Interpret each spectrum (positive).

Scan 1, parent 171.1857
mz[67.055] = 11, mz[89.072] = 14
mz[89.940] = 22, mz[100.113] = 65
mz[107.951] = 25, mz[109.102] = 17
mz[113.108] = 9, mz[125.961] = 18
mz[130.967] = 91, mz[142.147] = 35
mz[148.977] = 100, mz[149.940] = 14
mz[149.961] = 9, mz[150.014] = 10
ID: The ion is C10H23N2+. A better scan would help confirm this. Much of the strong signal is not assigned to this ion. Elutes at 117 s.

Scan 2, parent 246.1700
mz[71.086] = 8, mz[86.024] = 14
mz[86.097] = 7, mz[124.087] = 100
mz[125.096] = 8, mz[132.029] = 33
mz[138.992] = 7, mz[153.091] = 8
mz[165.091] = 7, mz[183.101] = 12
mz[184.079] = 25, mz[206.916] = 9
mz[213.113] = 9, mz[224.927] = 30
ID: The ion is C12H24NO4+. A better scan would help confirm this. Elutes at 117 s.

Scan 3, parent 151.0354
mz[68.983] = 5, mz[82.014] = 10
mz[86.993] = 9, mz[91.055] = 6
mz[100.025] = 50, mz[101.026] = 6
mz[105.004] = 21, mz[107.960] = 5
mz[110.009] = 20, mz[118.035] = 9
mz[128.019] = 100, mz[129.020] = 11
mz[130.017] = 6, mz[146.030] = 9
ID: Reads as magnesium adduct ion (MgC5H7N2O2+). Elutes at 120 s.

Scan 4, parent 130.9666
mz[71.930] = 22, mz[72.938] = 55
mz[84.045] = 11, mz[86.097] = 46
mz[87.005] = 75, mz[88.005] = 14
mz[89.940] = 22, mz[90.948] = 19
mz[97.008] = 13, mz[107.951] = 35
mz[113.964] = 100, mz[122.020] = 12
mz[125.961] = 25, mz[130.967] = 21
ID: Reads as iron adduct ion (FeC2H5NO2+). Elutes at 123 s.

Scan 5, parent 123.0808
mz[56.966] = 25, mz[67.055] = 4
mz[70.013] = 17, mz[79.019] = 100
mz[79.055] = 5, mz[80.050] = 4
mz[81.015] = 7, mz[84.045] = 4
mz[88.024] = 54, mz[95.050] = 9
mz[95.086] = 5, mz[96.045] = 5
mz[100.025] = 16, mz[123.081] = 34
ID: Peaks explained: 95.086 C7H11+, 95.050 C6H7O+, 79.055 C6H7+, 79.019 C5H3O+. Likely formula C8H10O ([M+H]+, ion C8H11O+). Elutes at 123 s.

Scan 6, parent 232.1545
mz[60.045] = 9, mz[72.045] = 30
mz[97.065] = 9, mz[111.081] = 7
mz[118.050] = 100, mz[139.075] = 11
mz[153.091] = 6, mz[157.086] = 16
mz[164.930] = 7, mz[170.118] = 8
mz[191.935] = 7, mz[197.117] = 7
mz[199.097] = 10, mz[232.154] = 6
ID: Tentative composition C11H22NO4+. Elutes at 124 s.

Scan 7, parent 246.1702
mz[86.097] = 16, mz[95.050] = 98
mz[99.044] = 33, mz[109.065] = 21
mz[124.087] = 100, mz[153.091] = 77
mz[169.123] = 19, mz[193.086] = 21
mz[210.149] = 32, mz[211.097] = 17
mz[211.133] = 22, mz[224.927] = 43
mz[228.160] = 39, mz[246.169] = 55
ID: Mass differences fit H2O to 228.160, H2O + NH3 to 211.133, 2 H2O to 210.149. The ion is C12H24NO4+. Elutes at 127 s.

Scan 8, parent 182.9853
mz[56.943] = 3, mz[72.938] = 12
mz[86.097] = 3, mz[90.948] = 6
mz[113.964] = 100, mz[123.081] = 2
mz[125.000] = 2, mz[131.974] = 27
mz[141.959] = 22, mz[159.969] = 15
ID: Reads as inorganic or metal-containing ion. Elutes at 128 s.

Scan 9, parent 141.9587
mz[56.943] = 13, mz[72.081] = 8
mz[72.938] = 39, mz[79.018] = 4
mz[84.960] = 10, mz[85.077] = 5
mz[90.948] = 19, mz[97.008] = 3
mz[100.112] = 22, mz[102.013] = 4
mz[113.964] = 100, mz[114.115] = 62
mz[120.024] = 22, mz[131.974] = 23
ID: Reads as inorganic or metal-containing ion. Elutes at 128 s.

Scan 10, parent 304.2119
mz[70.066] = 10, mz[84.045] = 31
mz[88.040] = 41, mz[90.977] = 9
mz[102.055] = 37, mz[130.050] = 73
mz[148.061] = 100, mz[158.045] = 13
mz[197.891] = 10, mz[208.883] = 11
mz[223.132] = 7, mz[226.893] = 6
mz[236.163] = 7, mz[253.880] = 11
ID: Tentative composition C15H30NO5+. Elutes at 129 s.

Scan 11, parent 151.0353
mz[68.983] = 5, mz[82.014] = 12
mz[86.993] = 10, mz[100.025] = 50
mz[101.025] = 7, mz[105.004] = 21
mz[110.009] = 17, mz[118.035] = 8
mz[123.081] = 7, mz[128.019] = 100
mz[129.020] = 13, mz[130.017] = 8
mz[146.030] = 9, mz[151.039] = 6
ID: Reads as magnesium adduct ion (MgC5H7N2O2+). Elutes at 132 s.

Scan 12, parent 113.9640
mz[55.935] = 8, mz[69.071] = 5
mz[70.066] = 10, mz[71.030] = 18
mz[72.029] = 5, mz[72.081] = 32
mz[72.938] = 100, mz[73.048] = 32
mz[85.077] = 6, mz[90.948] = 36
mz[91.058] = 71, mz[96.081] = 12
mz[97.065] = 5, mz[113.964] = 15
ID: Reads as iron adduct ion (FeC2H4NO+). Elutes at 132 s.

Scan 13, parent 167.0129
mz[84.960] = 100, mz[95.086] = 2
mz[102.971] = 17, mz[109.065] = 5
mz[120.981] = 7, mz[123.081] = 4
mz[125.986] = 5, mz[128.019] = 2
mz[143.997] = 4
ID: Reads as inorganic or metal-containing ion. Elutes at 132 s.

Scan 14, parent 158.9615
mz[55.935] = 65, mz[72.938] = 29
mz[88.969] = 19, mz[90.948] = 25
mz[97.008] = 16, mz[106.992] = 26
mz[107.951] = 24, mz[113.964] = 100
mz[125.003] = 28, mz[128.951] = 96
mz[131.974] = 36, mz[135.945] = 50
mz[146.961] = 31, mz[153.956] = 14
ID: Reads as inorganic or metal-containing ion. Elutes at 137 s.

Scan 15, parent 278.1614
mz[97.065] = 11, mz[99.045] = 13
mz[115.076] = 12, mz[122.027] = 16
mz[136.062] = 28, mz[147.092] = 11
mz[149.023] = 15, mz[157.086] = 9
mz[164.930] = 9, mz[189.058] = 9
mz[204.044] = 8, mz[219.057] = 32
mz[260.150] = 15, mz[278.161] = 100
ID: By mass alone: 147.092 C9H11N2+, 136.062 C5H6N5+, 115.076 C6H11O2+, 99.045 C5H7O2+, 97.065 C6H9O+. Elutes at 139 s.

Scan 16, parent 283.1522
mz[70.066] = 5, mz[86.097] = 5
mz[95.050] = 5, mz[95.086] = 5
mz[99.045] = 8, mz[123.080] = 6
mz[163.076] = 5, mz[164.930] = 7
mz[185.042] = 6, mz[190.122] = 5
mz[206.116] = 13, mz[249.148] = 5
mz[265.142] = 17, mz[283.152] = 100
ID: Mass differences fit H2O to 265.142. By mass alone: 123.080 C8H11O+, 99.045 C5H7O2+, 95.086 C7H11+, 70.066 C4H8N+. Elutes at 139 s.

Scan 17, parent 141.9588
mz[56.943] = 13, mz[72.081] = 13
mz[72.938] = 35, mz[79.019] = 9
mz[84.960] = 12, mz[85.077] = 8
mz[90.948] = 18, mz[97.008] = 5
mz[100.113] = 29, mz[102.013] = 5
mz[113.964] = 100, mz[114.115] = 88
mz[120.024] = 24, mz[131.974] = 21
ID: Reads as inorganic or metal-containing ion. Elutes at 140 s.

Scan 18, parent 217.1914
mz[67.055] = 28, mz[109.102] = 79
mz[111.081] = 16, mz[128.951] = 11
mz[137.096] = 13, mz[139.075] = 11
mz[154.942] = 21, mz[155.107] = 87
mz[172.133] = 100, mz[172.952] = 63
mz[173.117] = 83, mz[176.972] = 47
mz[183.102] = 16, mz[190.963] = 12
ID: Mass differences fit C2H7N to 172.133. Tentative composition C11H25N2O2+. Much of the strong signal is not assigned to this ion. Elutes at 140 s.

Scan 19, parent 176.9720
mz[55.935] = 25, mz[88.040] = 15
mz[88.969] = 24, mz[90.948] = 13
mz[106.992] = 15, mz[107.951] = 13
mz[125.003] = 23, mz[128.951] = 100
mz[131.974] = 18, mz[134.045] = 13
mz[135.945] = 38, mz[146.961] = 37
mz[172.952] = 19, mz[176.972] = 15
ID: Reads as inorganic or metal-containing ion. Elutes at 140 s.

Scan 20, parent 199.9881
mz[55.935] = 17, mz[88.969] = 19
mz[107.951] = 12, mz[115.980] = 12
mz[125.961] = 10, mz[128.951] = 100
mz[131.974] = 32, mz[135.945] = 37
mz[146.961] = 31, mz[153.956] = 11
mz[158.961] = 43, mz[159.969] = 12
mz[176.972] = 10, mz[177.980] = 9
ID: Reads as inorganic or metal-containing ion. Elutes at 140 s.

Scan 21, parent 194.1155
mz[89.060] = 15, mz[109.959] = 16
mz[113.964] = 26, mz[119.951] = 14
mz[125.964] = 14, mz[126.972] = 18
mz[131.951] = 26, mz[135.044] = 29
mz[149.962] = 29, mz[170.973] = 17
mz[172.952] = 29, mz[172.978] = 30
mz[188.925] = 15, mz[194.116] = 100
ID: Reads as inorganic or metal-containing ion. A better scan would help confirm this. Elutes at 141 s.

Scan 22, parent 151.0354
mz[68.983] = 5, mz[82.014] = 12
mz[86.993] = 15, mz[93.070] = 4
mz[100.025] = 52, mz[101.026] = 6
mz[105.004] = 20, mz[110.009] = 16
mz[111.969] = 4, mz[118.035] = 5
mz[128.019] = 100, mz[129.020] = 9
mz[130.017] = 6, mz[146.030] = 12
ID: Reads as magnesium adduct ion (MgC5H7N2O2+). Elutes at 143 s.

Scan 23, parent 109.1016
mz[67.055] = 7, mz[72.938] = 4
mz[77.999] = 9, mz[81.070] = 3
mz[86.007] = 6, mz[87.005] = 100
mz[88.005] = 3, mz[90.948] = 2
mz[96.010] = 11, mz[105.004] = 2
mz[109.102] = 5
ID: The ion is C8H13+. A better scan would help confirm this. Much of the strong signal is not assigned to this ion. Elutes at 148 s.

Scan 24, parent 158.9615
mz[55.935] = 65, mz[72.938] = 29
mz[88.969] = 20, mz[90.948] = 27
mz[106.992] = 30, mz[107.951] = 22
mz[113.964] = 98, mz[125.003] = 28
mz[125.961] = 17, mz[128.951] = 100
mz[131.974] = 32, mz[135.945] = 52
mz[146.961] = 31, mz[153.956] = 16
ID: Reads as inorganic or metal-containing ion. Elutes at 148 s.

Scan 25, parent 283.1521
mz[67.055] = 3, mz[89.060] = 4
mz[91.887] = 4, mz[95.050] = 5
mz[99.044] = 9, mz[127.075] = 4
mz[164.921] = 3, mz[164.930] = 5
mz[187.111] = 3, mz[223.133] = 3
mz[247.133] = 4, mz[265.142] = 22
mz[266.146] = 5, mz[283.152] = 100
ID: Mass differences fit H2O to 265.142, 2 H2O to 247.133. Likely formula C13H24O5 ([M+Na]+, ion C13H24NaO5+). A better scan would help confirm this. Elutes at 150 s.

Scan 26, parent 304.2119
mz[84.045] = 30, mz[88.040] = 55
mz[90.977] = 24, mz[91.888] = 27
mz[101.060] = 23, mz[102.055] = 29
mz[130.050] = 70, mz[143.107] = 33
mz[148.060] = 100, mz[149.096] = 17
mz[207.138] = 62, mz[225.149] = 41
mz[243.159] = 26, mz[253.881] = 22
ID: Main product ions: 207.138 C13H19O2+, 148.060 C5H10NO4+, 130.050 C5H8NO3+, 88.040 C3H6NO2+. Tentative composition C15H30NO5+. Elutes at 151 s.

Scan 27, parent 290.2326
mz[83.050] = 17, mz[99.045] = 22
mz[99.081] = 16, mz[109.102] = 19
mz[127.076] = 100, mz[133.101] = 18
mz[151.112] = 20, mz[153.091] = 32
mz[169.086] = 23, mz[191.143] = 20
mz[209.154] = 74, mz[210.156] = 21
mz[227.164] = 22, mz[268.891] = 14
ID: Tentative composition C15H32NO4+. Elutes at 152 s.

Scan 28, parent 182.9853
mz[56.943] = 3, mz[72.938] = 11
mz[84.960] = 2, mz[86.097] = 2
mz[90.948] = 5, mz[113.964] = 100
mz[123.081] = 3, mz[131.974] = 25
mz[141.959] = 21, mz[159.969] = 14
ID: Reads as inorganic or metal-containing ion. Elutes at 152 s.

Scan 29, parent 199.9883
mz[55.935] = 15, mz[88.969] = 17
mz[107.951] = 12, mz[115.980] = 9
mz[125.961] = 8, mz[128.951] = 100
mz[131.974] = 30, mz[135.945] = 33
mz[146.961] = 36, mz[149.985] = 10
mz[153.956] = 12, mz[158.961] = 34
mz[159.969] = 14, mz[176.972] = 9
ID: Reads as inorganic or metal-containing ion. Elutes at 154 s.

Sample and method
Source: Homo sapiens
Mass spectrometer: Q Exactive
Study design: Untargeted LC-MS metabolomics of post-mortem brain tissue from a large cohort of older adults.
Run details: material: brain tissue
Title: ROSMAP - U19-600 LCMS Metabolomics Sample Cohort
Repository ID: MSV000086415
